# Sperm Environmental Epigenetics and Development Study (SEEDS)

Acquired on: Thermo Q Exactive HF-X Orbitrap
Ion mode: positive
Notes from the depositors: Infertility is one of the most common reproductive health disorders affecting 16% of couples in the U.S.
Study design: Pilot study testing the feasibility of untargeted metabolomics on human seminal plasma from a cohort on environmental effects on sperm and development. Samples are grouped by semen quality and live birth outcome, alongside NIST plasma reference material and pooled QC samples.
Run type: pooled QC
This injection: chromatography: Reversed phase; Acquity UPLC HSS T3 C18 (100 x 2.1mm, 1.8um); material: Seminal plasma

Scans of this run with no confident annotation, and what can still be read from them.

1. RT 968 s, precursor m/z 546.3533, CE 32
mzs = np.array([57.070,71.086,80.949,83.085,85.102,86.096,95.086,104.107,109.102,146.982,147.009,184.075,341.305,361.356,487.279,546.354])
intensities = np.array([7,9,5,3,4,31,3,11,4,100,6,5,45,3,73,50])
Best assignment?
C26H54NNaO7P+; most likely C26H54NO7P as [M+Na]+. No structure assigned.
Peak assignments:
57.070 C4H9+
71.086 C5H11+
86.096 C5H12N+
104.107 C5H14NO+
109.102 C8H13+
146.982 C2H5NaO4P+
341.305 C21H41O3+
487.279 C23H45NaO7P+ loss of C3H9N
546.354 precursor

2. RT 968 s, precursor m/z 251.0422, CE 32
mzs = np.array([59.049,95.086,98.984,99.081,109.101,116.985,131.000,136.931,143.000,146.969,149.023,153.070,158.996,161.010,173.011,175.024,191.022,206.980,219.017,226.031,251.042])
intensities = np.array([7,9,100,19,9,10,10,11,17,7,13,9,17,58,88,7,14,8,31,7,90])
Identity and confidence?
Reads as metal adduct ion. The spectrum may be mixed.

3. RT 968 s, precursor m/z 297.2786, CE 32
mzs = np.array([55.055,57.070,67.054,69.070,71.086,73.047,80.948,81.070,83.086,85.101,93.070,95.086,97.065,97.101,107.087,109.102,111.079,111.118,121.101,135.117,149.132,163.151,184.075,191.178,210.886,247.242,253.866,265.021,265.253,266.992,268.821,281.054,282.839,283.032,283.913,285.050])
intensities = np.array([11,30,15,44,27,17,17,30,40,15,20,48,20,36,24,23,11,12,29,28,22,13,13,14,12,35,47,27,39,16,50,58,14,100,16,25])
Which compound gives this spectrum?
Tentative composition C19H37O2+. The spectrum may be mixed.
Peak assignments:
55.055 C4H7+
57.070 C4H9+
67.054 C5H7+
69.070 C5H9+
71.086 C5H11+
81.070 C6H9+
83.086 C6H11+
85.101 C6H13+
93.070 C7H9+
95.086 C7H11+
97.065 C6H9O+
97.101 C7H13+
109.102 C8H13+ loss of C11H24O2
121.101 C9H13+ loss of C10H24O2
135.117 C10H15+ loss of C9H22O2
149.132 C11H17+ loss of C8H20O2
247.242 C18H31+ loss of CH6O2
265.253 C18H33O+ loss of CH4O

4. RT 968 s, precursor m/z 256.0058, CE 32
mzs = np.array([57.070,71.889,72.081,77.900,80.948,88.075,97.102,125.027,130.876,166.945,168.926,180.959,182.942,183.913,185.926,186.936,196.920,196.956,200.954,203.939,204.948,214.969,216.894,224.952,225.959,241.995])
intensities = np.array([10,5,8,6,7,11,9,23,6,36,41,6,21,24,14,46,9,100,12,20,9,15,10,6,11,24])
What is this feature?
Reads as inorganic or metal-containing ion.

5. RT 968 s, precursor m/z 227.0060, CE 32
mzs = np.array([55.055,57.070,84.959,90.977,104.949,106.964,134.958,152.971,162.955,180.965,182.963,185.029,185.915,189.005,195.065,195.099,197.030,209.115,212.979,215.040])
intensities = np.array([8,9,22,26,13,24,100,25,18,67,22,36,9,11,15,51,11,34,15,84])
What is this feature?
Reads as nickel adduct ion (NiC6H12NO3Na+). The spectrum may be mixed.

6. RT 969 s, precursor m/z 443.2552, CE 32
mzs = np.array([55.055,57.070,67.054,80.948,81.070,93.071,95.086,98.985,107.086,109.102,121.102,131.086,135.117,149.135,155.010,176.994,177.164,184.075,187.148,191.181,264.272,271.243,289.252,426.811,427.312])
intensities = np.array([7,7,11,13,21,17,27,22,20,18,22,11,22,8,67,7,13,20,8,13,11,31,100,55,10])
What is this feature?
Low-mass fragments fit 135.117 C10H15+, 121.102 C9H13+, 95.086 C7H11+, 81.070 C6H9+, 67.054 C5H7+, 57.070 C4H9+, 55.055 C4H7+.

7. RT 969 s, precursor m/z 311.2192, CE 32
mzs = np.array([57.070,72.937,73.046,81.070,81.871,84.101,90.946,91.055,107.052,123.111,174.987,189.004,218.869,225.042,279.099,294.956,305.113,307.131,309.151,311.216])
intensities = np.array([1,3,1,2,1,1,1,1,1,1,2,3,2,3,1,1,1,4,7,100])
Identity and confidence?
Reads as siloxane background ion. A better scan would help confirm this.

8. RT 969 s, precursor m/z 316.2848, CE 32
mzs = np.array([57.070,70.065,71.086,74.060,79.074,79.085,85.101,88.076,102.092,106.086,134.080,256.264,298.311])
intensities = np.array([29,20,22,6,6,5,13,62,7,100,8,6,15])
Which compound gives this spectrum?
C18H38NO3+; most likely C18H37NO3 as [M+H]+. No structure assigned. The spectrum may be mixed.
Peak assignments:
57.070 C4H9+
70.065 C4H8N+
71.086 C5H11+
74.060 C3H8NO+
85.101 C6H13+
88.076 C4H10NO+
102.092 C5H12NO+
106.086 C4H12NO2+
134.080 C5H12NO3+ loss of C13H26
256.264 C16H34NO+ loss of C2H4O2
Possible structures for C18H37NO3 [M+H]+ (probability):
N,N-bis(2-hydroxyethyl)tetradecanamide, CCCCCCCCCCCCCC(=O)N(CCO)CCO, p=25%
other, p=75%

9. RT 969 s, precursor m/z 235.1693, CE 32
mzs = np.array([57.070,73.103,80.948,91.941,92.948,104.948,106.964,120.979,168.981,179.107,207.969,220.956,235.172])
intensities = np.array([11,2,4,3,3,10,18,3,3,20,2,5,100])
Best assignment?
Precursor loses C4H8 to 179.107. Low-mass fragments fit 57.070 C4H9+. The spectrum may be mixed.

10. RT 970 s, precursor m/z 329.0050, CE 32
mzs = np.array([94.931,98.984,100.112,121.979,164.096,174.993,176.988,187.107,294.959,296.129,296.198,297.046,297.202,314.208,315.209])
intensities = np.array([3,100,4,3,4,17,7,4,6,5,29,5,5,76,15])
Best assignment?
Reads as inorganic or metal-containing ion. A better scan would help confirm this.

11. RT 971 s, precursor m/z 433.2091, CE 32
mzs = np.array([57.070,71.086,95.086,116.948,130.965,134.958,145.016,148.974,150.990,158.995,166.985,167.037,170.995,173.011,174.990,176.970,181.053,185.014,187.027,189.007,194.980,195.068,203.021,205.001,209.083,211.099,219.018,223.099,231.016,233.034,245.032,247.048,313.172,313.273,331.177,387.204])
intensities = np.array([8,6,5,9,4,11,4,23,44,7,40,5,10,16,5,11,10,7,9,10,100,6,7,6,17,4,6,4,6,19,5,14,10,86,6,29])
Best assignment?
Precursor loses CH2O2 to 387.204. Low-mass fragments fit 71.086 C5H11+, 57.070 C4H9+.

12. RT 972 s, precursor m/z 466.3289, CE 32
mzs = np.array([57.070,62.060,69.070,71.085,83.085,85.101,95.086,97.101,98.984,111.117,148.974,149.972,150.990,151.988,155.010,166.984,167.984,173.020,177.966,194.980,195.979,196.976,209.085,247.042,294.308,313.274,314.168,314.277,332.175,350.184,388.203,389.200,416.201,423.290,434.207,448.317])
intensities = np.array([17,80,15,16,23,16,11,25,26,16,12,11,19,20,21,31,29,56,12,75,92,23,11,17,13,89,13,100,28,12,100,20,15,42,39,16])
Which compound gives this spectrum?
The ion is C23H49NO6P+. A better scan would help confirm this.

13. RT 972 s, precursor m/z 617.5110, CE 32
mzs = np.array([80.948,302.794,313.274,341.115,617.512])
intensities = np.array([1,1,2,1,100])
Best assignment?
The ion is C37H70NaO5+. A better scan would help confirm this.

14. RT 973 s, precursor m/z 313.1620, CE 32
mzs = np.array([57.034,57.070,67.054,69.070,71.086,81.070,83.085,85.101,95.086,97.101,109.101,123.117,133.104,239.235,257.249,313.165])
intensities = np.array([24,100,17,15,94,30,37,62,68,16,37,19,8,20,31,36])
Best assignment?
Tentative composition C14H26NaO6+. This spectrum alone may not be enough to confirm it. The spectrum may be mixed.
Peak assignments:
57.034 C3H5O+
57.070 C4H9+
67.054 C5H7+
69.070 C5H9+
71.086 C5H11+
81.070 C6H9+
83.085 C6H11+
85.101 C6H13+
95.086 C7H11+
97.101 C7H13+
109.101 C8H13+
123.117 C9H15+ loss of C5H11NaO6
313.165 precursor

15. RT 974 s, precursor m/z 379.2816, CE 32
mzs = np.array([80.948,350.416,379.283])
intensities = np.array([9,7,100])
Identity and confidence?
The ion is C21H40NaO4+. Another ion of the same compound would help confirm this.

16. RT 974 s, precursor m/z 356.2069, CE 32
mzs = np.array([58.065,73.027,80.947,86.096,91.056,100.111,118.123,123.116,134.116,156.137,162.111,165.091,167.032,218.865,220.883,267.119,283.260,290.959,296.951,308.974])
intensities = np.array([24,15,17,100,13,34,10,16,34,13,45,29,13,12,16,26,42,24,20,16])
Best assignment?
Low-mass fragments fit 118.123 C6H16NO+, 86.096 C5H12N+, 58.065 C3H8N+. The spectrum may be mixed.
